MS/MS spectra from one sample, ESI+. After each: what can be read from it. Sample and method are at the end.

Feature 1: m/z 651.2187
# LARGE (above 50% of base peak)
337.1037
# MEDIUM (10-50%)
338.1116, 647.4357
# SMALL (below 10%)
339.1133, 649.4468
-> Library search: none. Tentative formulas, best first: C33H35N2O12+ (47% of fragment height). RT = 7.1 min

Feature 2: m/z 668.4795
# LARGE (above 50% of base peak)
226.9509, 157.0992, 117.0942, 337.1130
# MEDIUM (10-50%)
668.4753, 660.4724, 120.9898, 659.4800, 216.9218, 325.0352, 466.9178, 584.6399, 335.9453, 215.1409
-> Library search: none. No formula scored well. RT = 7.8 min

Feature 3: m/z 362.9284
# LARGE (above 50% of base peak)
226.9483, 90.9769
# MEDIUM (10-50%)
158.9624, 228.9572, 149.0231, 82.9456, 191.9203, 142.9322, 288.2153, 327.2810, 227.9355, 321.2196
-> Reads as inorganic or metal-containing ion. RT = 7.9 min

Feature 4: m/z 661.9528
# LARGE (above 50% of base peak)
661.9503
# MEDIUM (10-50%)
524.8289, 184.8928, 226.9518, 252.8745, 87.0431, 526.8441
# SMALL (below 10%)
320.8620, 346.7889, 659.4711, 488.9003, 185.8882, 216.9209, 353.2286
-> Reads as inorganic or metal-containing ion. RT = 8.5 min

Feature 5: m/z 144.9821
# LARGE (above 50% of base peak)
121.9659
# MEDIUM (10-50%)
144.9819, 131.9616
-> Reads as inorganic or metal-containing ion. RT = 9.0 min

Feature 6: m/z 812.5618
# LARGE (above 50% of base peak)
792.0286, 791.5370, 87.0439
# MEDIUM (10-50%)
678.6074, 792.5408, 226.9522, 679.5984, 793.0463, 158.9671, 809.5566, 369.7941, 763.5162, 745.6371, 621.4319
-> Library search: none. No formula scored well. Fragments with one fitting formula: 87.0439 C4H7O2+. RT = 9.0 min

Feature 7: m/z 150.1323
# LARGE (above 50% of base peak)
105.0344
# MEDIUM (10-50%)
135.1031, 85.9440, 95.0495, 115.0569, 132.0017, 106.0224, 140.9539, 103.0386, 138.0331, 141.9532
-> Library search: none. No formula scored well. RT = 12.6 min

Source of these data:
Instrument: maXis
Run type: blank
Dataset: Danone fermentation study
